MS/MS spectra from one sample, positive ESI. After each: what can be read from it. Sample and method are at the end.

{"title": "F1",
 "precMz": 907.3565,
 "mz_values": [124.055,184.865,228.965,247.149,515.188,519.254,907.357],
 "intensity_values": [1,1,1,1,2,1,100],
 "label": ["","","","C19H19+","C25H32NaO10+","C26H40NaO9+","C42H60NaO20+ precursor"]}
-> Best ion formula, uncertain: C42H60NaO20+. This scan alone may not settle the call. Confidence 0.69. RT = 6.6 min

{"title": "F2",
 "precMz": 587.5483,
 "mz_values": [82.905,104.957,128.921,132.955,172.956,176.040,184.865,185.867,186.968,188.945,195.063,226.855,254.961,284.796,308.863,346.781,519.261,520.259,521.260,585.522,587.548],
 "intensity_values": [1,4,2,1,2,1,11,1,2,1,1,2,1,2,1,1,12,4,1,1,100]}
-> Reads as inorganic or metal-containing ion. This scan alone may not settle the call. Confidence 0.78. RT = 6.9 min

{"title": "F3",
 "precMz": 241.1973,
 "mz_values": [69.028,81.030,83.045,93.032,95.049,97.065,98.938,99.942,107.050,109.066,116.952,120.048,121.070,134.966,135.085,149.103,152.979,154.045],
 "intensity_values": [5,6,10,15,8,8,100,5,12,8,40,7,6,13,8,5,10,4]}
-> Unknown. RT = 4.6 min

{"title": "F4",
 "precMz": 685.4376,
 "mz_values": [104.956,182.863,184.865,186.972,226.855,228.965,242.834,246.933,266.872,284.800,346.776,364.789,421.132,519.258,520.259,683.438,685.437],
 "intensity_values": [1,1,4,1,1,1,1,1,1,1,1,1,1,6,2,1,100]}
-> Best ion formula, uncertain: C42H63NaO4P+. Another ion of the same compound would help confirm this. RT = 6.8 min

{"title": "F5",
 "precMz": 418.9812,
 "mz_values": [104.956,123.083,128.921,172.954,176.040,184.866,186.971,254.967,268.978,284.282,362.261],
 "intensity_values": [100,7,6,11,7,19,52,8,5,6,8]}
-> Reads as inorganic or metal-containing ion. Confidence 0.80. RT = 6.3 min

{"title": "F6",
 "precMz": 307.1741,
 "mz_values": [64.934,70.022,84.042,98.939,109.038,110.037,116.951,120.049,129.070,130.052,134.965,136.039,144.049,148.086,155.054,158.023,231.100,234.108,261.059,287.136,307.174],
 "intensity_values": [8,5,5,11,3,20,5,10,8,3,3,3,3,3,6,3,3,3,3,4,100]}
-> Low-mass fragments fit 148.086 C8H10N3+. RT = 4.1 min

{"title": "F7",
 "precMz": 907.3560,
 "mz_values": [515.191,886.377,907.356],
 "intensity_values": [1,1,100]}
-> Best ion formula, uncertain: C42H60NaO20+. This scan alone may not settle the call. Confidence 0.70. RT = 6.6 min

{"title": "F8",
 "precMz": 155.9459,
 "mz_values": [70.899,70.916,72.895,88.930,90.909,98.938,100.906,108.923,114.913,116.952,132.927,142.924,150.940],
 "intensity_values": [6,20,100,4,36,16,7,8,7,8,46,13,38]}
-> Reads as inorganic or metal-containing ion. Confidence 0.80. RT = 9.6 min

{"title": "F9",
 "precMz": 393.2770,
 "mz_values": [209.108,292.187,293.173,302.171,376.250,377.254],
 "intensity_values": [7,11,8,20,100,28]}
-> Tentative formulas, best first: C22H37N2O4+ (33% of fragment height). Neutral losses: NH3 to 376.250. RT = 4.4 min

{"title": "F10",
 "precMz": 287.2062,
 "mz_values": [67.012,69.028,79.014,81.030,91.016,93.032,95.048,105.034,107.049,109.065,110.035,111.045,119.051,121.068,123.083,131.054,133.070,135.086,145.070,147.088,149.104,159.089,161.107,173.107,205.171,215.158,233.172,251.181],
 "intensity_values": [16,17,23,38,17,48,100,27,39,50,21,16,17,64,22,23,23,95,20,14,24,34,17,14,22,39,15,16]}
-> Not annotated. RT = 4.0 min

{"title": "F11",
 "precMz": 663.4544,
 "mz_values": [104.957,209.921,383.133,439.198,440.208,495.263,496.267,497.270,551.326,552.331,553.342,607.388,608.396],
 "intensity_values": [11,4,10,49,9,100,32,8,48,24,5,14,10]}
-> Best ion formula, uncertain: C42H64O4P+. This spectrum alone may not be enough to confirm it. RT = 8.5 min

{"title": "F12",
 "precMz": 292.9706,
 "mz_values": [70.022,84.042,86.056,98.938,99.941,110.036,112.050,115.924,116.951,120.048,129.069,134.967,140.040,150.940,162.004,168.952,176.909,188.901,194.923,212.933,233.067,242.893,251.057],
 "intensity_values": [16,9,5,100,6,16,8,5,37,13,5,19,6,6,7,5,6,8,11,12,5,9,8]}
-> Reads as inorganic or metal-containing ion. This scan alone may not settle the call. Confidence 0.78. RT = 9.7 min

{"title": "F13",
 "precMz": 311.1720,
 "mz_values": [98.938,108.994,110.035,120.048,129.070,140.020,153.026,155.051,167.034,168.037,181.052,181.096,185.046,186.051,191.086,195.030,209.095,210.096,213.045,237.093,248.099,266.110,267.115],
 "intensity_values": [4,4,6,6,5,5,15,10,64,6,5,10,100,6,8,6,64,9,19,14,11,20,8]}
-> Tentative formulas, best first: C14H23N4O4+ (47% of fragment height). Low-mass fragments fit 110.035 C4H4N3O+. RT = 4.3 min

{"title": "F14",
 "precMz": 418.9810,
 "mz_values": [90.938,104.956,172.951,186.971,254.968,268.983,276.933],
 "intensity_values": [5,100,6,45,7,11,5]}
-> Reads as inorganic or metal-containing ion. Confidence 0.80. RT = 9.5 min

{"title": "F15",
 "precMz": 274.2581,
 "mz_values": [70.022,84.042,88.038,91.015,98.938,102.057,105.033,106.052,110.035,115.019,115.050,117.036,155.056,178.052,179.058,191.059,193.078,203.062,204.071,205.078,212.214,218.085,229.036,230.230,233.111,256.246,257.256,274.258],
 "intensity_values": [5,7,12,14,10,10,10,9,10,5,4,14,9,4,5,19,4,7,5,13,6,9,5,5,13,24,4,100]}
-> No annotation. RT = 4.3 min

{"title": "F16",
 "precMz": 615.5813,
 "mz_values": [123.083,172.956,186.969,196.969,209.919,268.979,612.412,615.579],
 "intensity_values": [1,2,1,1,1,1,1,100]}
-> Reads as inorganic or metal-containing ion. Confidence 0.65. RT = 8.9 min

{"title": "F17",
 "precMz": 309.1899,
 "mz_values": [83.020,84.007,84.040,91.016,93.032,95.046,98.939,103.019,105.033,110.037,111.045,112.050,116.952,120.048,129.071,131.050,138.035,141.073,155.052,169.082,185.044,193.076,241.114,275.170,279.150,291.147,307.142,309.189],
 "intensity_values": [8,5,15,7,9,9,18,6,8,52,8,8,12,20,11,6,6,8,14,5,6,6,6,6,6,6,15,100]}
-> Low-mass fragments fit 112.050 C4H6N3O+, 111.045 C6H7O2+, 84.007 C3H2NO2+. RT = 3.9 min

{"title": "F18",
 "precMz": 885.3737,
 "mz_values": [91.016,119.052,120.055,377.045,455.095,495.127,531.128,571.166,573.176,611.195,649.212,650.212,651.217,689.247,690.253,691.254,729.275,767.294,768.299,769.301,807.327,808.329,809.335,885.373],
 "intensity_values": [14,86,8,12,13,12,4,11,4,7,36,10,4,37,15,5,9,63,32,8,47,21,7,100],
 "label": ["","","","","","","","C25H31O15+","","C28H35O15+","C31H37O15+","","","C27H45O20+ (C15H16 lost)","","","","","C40H48O15+•","","C36H55O20+ (C6H6 lost)","","","C42H61O20+ precursor"]}
-> Best ion formula, uncertain: C42H61O20+. Another ion of the same compound would help confirm this. Confidence 0.69. RT = 6.6 min

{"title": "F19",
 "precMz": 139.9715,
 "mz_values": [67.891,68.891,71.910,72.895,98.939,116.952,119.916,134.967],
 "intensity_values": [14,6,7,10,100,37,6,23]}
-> Reads as inorganic or metal-containing ion. Confidence 0.80. RT = 9.7 min

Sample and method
Species: Paenibacillus
Instrument: impact HD
Run details: material: bacterial culture extract; time: 96 h; medium: Nutrient Broth
Title: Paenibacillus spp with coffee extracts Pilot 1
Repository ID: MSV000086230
